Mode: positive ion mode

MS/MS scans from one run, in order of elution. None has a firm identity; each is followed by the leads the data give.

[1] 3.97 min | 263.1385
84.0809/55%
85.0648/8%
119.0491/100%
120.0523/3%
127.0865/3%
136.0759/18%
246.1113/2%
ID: Best ion formula, uncertain: C14H19N2O3+. This spectrum alone may not be enough to confirm it.
Assigned peaks: 136.0759: C8H10NO+; 119.0491: C8H7O+; 85.0648: C5H9O+; 84.0809: C5H10N+

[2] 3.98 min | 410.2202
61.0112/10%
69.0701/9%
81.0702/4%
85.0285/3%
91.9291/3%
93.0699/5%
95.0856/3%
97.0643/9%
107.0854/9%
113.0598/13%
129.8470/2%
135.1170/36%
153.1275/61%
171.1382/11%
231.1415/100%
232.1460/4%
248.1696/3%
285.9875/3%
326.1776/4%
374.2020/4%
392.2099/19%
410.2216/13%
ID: Likely formula C18H35NO7S ([M+H]+, ion C18H36NO7S+).
Assigned peaks: 410.2216: precursor; 392.2099: C18H34NO6S+; 231.1415: C12H23O2S+; 171.1382: C10H19O2+; 153.1275: C10H17O+; 135.1170: C10H15+; 113.0598: C6H9O2+; 107.0854: C8H11+; 97.0643: C6H9O+; 93.0699: C7H9+; 81.0702: C6H9+; 69.0701: C5H9+; 61.0112: C2H5S+

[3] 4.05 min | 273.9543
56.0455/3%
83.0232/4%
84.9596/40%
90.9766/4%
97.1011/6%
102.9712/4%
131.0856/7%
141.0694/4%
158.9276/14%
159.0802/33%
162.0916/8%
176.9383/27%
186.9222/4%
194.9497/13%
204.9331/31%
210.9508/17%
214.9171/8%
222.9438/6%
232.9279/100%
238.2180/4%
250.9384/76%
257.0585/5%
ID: Likely inorganic or metal-containing ion.

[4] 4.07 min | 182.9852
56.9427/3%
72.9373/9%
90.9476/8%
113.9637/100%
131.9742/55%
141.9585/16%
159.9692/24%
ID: Likely inorganic or metal-containing ion.

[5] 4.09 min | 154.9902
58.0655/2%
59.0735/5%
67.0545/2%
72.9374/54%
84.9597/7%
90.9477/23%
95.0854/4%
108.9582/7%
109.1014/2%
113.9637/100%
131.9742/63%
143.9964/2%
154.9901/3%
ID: Likely inorganic or metal-containing ion.

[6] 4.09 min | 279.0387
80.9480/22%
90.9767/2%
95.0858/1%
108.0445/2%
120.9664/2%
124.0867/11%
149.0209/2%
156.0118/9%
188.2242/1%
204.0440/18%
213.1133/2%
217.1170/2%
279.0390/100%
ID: Low-mass fragments fit 124.0867 C6H10N3+, 108.0445 C6H6NO+. No confident formula. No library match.

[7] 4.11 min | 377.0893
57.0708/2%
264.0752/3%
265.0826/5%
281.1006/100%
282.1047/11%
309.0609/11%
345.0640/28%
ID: Likely formula C14H18N4O5S ([M+Na]+, ion C14H18N4NaO5S+). Another ion of the same compound would help confirm this.
Assigned peaks: 345.0640: C13H14N4NaO4S+; 281.1006: C13H14N4NaO2+; 265.0826: C12H13N2O5+

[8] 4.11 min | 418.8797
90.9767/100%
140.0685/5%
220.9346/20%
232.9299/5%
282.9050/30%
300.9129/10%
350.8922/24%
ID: Likely inorganic or metal-containing ion.

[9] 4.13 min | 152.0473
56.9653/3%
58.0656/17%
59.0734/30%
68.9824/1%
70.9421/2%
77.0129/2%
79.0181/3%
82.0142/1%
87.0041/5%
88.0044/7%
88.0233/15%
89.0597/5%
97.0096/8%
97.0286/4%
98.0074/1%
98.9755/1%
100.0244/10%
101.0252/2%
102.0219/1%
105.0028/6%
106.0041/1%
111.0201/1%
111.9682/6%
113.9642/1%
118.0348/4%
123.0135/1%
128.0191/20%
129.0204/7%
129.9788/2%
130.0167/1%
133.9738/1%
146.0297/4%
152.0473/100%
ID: Ion formula C6H11KNO+; adduct and structure open. Another ion of the same compound would help confirm this.

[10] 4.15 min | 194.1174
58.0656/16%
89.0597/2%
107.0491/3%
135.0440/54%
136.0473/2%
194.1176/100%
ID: [M]+ of C11H16NO2; best candidate, uncertain: (4-carboxyphenyl)methyl-trimethylazanium, C[N+](C)(C)Cc1ccc(C(=O)O)cc1.
Assigned peaks: 194.1176: precursor; 135.0440: C8H7O2+; 107.0491: C7H7O+; 58.0656: C3H8N+
Structure candidates for C11H16NO2 [M]+, most likely first: (4-carboxyphenyl)methyl-trimethylazanium, C[N+](C)(C)Cc1ccc(C(=O)O)cc1: 0.58; (3-carboxyphenyl)methyl-trimethylazanium, C[N+](C)(C)Cc1cccc(C(=O)O)c1: 0.06; other: 0.36

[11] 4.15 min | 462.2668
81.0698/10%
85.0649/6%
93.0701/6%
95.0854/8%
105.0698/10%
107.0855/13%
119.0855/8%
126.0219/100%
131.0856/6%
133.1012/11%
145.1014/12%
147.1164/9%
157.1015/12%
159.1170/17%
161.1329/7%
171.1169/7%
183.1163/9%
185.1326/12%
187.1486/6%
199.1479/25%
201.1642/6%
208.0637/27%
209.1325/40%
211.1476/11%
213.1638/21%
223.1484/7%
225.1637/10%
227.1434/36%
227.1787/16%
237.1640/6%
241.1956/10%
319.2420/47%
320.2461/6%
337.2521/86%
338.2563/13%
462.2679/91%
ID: Best ion formula, uncertain: C26H40NO4S+.
Assigned peaks: 462.2679: precursor; 337.2521: C24H33O+; 319.2420: C24H31+; 241.1956: C18H25+; 237.1640: C18H21+; 227.1787: C17H23+; 227.1434: C16H19O+; 225.1637: C17H21+; 223.1484: C17H19+; 213.1638: C16H21+; 211.1476: C16H19+; 209.1325: C16H17+; 208.0637: C7H14NO4S+; 201.1642: C15H21+; 199.1479: C15H19+; 187.1486: C14H19+; 185.1326: C14H17+; 183.1163: C14H15+; 171.1169: C13H15+; 161.1329: C12H17+; 159.1170: C12H15+; 157.1015: C12H13+; 147.1164: C11H15+; 145.1014: C11H13+; 133.1012: C10H13+; 131.0856: C10H11+; 126.0219: C2H8NO3S+; 119.0855: C9H11+; 107.0855: C8H11+; 105.0698: C8H9+; 95.0854: C7H11+; 93.0701: C7H9+; 85.0649: C5H9O+; 81.0698: C6H9+

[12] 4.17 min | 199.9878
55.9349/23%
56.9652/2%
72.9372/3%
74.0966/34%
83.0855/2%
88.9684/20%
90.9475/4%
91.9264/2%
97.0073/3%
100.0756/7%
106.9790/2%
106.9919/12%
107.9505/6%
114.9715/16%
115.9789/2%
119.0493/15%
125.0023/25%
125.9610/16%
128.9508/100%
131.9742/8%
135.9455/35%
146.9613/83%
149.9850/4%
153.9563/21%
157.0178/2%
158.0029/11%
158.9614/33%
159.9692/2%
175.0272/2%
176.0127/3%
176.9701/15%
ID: Likely inorganic or metal-containing ion.

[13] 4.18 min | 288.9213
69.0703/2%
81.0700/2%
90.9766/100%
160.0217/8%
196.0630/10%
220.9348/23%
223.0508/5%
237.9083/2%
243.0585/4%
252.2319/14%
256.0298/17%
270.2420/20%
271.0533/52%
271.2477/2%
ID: Likely inorganic or metal-containing ion. A better scan would help confirm this.

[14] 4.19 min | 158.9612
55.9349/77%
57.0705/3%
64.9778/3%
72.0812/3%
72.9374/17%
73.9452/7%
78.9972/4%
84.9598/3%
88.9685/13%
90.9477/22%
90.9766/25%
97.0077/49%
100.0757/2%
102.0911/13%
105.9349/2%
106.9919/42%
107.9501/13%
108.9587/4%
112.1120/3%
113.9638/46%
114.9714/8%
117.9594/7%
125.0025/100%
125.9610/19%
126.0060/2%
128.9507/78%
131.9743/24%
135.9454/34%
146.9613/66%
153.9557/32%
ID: Likely inorganic or metal-containing ion.

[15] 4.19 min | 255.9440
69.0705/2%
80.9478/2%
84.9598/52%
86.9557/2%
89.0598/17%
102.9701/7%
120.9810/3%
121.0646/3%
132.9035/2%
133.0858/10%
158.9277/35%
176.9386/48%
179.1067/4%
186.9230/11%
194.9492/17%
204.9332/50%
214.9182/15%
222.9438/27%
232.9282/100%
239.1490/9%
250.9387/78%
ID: Likely inorganic or metal-containing ion.

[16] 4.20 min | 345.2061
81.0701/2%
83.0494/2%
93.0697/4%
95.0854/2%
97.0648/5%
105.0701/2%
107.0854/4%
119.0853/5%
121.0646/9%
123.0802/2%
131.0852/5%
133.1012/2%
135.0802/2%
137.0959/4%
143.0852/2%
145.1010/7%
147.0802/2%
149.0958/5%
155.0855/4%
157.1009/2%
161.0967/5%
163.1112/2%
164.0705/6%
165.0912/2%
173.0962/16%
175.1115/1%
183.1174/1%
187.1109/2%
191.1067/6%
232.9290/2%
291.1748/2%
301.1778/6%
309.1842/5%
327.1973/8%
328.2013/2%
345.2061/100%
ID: Likely formula C21H28O4 ([M+H]+, ion C21H29O4+). Class: Steroids and steroid derivatives.
Assigned peaks: 345.2061: precursor; 309.1842: C21H25O2+; 291.1748: C21H23O+; 191.1067: C12H15O2+; 187.1109: C13H15O+; 183.1174: C14H15+; 175.1115: C12H15O+; 173.0962: C12H13O+; 165.0912: C10H13O2+; 163.1112: C11H15O+; 161.0967: C11H13O+; 157.1009: C12H13+; 155.0855: C12H11+; 149.0958: C10H13O+; 147.0802: C10H11O+; 145.1010: C11H13+; 143.0852: C11H11+; 137.0959: C9H13O+; 135.0802: C9H11O+; 133.1012: C10H13+; 131.0852: C10H11+; 123.0802: C8H11O+; 121.0646: C8H9O+; 119.0853: C9H11+; 107.0854: C8H11+; 105.0701: C8H9+; 97.0648: C6H9O+; 95.0854: C7H11+; 93.0697: C7H9+; 83.0494: C5H7O+; 81.0701: C6H9+
Structure candidates for C21H28O4 [M+H]+, most likely first: 21-hydroxypregn-4-ene-3,11,20-trione, CC12CCC(=O)C=C1CCC1C2C(=O)CC2(C)C(C(=O)CO)CCC12: 0.44; CC12CC3OC34C(CCC3=CC(=O)CCC34C)C1CCC2C(=O)CO: 0.13; CC(=O)C1CC(O)C2C3CCC4=CC(=O)CCC4(C)C3C(=O)CC12C: 0.05; CC12CCC(=O)C=C1CC(O)C1C2=CCC2(C)C(C(=O)CO)CCC12: 0.04; CC12C(=CC(=O)CC1O)CCC1C2=CCC2(C)C(C(=O)CO)CCC12: 0.04; other: 0.30
